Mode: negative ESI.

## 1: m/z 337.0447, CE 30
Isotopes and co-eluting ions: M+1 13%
78.957/0.11 = O3P-
89.023/0.02
110.034/0.02
110.984/0.72 = CH4O4P-
111.019/1.00
135.030/0.12
152.995/0.17 = C3H6O5P-
164.034/0.04
164.994/0.02
180.066/0.02
207.005/0.02
225.017/0.04
294.040/0.09
337.045/0.16 = C10H14N2O9P- precursor
Call: [M-H]- of C10H15N2O9P; best candidate, uncertain: COP(=O)(O)OCC1OC(n2ccc(=O)[nH]c2=O)C(O)C1O. Likely class: Pyrimidine nucleotides. Eluted at 2.1 min.
Structure candidates for C10H15N2O9P [M-H]-, most likely first: COP(=O)(O)OCC1OC(n2ccc(=O)[nH]c2=O)C(O)C1O (0.67); something else (0.33)

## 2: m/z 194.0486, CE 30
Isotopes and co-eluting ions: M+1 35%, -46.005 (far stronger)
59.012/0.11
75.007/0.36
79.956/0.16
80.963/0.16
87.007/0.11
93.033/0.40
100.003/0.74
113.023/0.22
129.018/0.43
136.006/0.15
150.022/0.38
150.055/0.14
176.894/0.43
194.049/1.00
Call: Low-mass fragments fit 87.007 C3H3O3-, 75.007 C2H3O3-, 59.012 C2H3O2-. Formula: undetermined. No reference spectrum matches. Eluted at 2.1 min.

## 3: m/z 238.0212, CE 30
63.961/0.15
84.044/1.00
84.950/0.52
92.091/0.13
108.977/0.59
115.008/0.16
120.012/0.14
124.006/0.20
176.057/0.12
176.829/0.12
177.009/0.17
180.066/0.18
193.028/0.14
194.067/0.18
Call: Losses from the precursor: C5H7NO3 to 108.977. Formula: undetermined. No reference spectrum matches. Eluted at 2.1 min.

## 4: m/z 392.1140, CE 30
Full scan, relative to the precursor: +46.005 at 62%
88.039/0.11 = C3H6NO2-
110.023/0.28
147.132/0.07
148.043/1.00
151.025/0.10
194.937/0.08
200.056/0.41
211.094/0.09
243.062/0.48
314.374/0.08
322.194/0.09
324.020/0.07
Call: Ion formula C13H21F3NO9-; adduct and structure open. This ion alone may not settle the call. Eluted at 2.1 min.

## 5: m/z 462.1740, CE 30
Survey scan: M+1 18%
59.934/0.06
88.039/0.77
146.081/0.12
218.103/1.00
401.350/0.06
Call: Low-mass fragments fit 88.039 C3H6NO2-. Ranked ion formulas (unconfirmed): C16H33NO12P- (82% of fragment height); C23H28NO9- (82% of fragment height). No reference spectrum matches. Eluted at 2.1 min.

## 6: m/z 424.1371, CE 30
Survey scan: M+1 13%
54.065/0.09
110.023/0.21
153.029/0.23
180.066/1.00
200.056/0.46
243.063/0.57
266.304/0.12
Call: Ranked ion formulas (unconfirmed): C16H27NO10P- (84% of fragment height); C15H26N3O9S- (84% of fragment height). Top candidate: [M-H]- of C16H28NO10P. Under C16H27NO10P-: fragments: 200.056 C8H10NO5-, 180.066 C9H10NO3-, 153.029 C4H10O4P-, 110.023 C5H4NO2-. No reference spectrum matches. Eluted at 2.1 min.

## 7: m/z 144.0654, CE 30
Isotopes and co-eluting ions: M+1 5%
57.033/0.50 = C3H5O-
59.012/0.16 = C2H3O2-
71.012/0.27 = C3H3O2-
74.023/0.88 = C2H4NO2-
83.049/0.21 = C5H7O-
99.044/0.17 = C5H7O2-
99.924/0.58
100.021/0.34
100.039/0.22 = C4H6NO2-
100.075/0.31 = C5H10NO-
101.059/0.50 = C5H9O2-
115.919/0.23
127.039/0.44 = C6H7O3-
144.065/1.00 = C6H10NO3- precursor
Call: Ion formula probably C6H10NO3-. Eluted at 2.1 min.

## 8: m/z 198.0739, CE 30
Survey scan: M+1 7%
72.007/0.07
97.129/0.04
112.050/0.04
124.039/0.04
124.072/0.04
130.086/1.00 = C6H12NO2-
154.086/0.08
155.107/0.06
180.077/0.04
181.005/0.18
Call: Ion C7H13NNaO4-, likely [M-H+HCOONa]- of C6H13NO2; structure open. This ion alone may not settle the call. Eluted at 2.2 min.

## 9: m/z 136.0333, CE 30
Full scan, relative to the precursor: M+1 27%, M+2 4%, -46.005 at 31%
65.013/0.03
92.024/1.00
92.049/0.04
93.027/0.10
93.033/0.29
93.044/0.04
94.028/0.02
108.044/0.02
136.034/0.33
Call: Ion formula C5H3N4O-; adduct and structure open. Likely class: Imidazopyrimidines. The selected precursor is its M+1 isotope peak. Eluted at 2.2 min.

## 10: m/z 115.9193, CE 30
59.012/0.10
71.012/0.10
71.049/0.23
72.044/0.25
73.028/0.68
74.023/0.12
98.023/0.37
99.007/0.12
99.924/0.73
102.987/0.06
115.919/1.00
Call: Formula: undetermined. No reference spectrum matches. The spectrum may be mixed. Eluted at 2.2 min.

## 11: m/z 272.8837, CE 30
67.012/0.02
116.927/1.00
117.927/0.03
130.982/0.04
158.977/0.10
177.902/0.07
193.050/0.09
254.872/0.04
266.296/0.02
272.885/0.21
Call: Likely inorganic or metal-containing ion. Eluted at 2.2 min.

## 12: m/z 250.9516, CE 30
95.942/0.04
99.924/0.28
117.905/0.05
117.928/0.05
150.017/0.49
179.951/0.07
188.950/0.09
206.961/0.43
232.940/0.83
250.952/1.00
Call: Likely inorganic or metal-containing ion. Eluted at 2.2 min.

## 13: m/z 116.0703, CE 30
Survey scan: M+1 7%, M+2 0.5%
59.012/0.03 = C2H3O2-
71.012/0.01
71.049/0.05 = C4H7O-
72.044/0.05 = C3H6NO-
73.028/0.20 = C3H5O2-
74.023/0.02 = C2H4NO2-
88.039/0.01
98.023/0.06
99.007/0.03
99.924/0.19
102.987/0.01
116.070/1.00 = C5H10NO2- precursor
Call: Tentatively VALINE, CC(C)C(N)C(=O)O or a related isomer (C5H11NO2, [M-H]-). Likely class: Carboxylic acids and derivatives. Eluted at 2.2 min.
Structure candidates for C5H11NO2 [M-H]-, most likely first: VALINE, CC(C)C(N)C(=O)O (0.26); Norvaline, CCCC(N)C(=O)O (0.03); something else (0.71)

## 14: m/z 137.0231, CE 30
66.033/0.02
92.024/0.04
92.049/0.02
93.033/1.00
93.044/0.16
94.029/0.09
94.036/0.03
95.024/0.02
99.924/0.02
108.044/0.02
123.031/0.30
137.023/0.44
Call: Losses from the precursor: CO2 to 93.033. Ranked ion formulas (unconfirmed): C7H5O3- (30% of fragment height). Top candidate: [M-H]- of C7H6O3. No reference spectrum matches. The spectrum may be mixed. Eluted at 2.2 min.

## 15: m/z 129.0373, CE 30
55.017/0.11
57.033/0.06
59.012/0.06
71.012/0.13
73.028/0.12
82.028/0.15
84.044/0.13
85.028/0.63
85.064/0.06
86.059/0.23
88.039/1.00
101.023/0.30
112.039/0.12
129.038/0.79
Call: Ion formula probably C5H6NO3-. The selected precursor is its M+1 isotope peak. The spectrum may be mixed. Eluted at 2.2 min.

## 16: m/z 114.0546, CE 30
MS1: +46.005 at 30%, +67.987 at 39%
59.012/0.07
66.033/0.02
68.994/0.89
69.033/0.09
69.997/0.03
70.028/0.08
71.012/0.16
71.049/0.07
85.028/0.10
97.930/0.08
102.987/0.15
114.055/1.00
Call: Ion C5H8NO2-, likely [M-H]- of C5H9NO2; structure open. Eluted at 2.2 min.

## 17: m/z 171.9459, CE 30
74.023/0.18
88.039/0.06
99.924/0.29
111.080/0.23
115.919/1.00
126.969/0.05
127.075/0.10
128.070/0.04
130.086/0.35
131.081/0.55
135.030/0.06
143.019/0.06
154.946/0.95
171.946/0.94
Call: Formula: undetermined. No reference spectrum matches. Eluted at 2.2 min.

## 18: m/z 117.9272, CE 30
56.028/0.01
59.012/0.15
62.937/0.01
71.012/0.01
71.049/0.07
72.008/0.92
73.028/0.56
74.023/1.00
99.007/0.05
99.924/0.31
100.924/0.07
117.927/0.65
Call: Formula: undetermined. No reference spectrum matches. The spectrum may be mixed. Eluted at 2.2 min.

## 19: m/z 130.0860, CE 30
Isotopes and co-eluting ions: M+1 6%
59.012/0.01 = C2H3O2-
73.028/0.03 = C3H5O2-
74.992/0.01
85.028/0.01 = C4H5O2-
85.065/0.01 = C5H9O-
86.060/0.01 = C4H8NO-
87.044/0.01 = C4H7O2-
88.039/0.06 = C3H6NO2-
101.023/0.01
102.987/0.09
112.039/0.01
130.086/1.00 = C6H12NO2- precursor
Call: Ion C6H12NO2-, likely [M-H]- of C6H13NO2; structure open. Eluted at 2.2 min.

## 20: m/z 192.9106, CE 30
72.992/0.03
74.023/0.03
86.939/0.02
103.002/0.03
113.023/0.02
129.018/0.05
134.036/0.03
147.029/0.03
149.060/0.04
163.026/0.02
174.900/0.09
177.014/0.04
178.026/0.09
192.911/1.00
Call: Losses from the precursor: H2O to 174.900. Formula: undetermined. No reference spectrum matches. The spectrum may be mixed. Eluted at 2.3 min.

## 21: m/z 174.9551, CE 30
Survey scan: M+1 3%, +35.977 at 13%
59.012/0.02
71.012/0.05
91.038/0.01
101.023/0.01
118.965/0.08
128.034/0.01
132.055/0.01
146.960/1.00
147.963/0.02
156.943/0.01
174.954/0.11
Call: Likely inorganic or metal-containing ion. Eluted at 2.3 min.

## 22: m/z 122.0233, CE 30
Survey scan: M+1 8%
62.966/0.01
66.033/0.03 = C4H4N-
67.028/0.01
94.028/0.40 = C5H4NO-
94.979/0.01
95.012/0.05 = C5H3O2-
95.032/0.01
115.157/0.01
122.023/1.00 = C6H4NO2- precursor
Call: Ion C6H4NO2-, likely [M-H]- of C6H5NO2; structure open. Eluted at 2.3 min.

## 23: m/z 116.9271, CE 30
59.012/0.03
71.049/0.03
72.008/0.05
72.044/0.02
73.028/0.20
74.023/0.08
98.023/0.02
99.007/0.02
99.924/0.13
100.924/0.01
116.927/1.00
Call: Formula: undetermined. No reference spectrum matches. Eluted at 2.3 min.

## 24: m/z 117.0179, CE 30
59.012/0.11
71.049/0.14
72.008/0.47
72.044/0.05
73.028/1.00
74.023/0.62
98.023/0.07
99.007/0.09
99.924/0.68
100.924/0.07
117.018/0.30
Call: Losses from the precursor: CO2 to 73.028. Low-mass fragments fit 73.028 C3H5O2-, 72.008 C2H2NO2-, 59.012 C2H3O2-. Formula: undetermined. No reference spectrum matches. The spectrum may be mixed. Eluted at 2.3 min.

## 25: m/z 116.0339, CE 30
59.012/0.13 = C2H3O2-
71.012/0.06 = C3H3O2-
71.049/0.18
72.044/0.20 = C3H6NO-
73.028/1.00 = C3H5O2-
74.023/0.11 = C2H4NO2-
88.039/0.04
98.023/0.30 = C4H4NO2-
99.007/0.10 = C4H3O3-
99.924/0.94
102.987/0.03
116.034/0.32 = C4H6NO3- precursor
Call: Ion C4H6NO3-, likely [M-H]- of C4H7NO3; structure open. A better scan would help confirm this. The spectrum may be mixed. Eluted at 2.3 min.
Structure candidates for C4H7NO3 [M-H]-, most likely first: Succinamic acid, NC(=O)CCC(=O)O (0.44); 3-amino-2-methyl-3-oxopropanoic acid, CC(C(N)=O)C(=O)O (0.05); something else (0.51)

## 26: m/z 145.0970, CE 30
57.033/0.24 = C3H5O-
59.012/0.10 = C2H3O2-
71.012/0.09 = C3H3O2-
74.023/0.09 = C2H4NO2-
83.049/0.14 = C5H7O-
99.044/0.10 = C5H7O2-
100.924/0.08
101.059/0.30 = C5H9O2-
102.055/0.23 = C4H8NO2-
115.919/0.09
127.039/0.24
127.050/0.06
128.034/0.16
145.097/1.00 = C6H13N2O2- precursor
Call: Ion C6H13N2O2-, likely [M-H]- of C6H14N2O2; structure open. The spectrum may be mixed. Eluted at 2.3 min.

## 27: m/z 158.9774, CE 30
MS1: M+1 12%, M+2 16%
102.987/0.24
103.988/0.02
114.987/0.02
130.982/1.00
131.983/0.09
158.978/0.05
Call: Probably not a sample metabolite as such: magnesium adduct ion, MgC3H3O6-. Eluted at 2.3 min.

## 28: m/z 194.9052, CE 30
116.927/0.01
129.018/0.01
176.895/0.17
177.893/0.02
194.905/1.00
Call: Likely inorganic or metal-containing ion. Eluted at 2.3 min.

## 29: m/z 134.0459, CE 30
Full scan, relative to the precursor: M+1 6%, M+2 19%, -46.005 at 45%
65.013/0.01
71.012/0.01
92.024/1.00 = C4H2N3-
99.924/0.01
104.985/0.01
107.035/0.05 = C4H3N4-
115.002/0.06
134.046/0.60 = C5H4N5- precursor
Call: Ion formula C5H4N5-; adduct and structure open. A better scan would help confirm this. Eluted at 2.3 min.

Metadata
Species: Mus musculus
MS platform: Thermo Q Exactive Orbitrap
Material: kidney
Method: negative mode
Strain: C57BL/6
Treatment: unilateral ischemia-reperfusion (UIR)
Time: day 21 after surgery
This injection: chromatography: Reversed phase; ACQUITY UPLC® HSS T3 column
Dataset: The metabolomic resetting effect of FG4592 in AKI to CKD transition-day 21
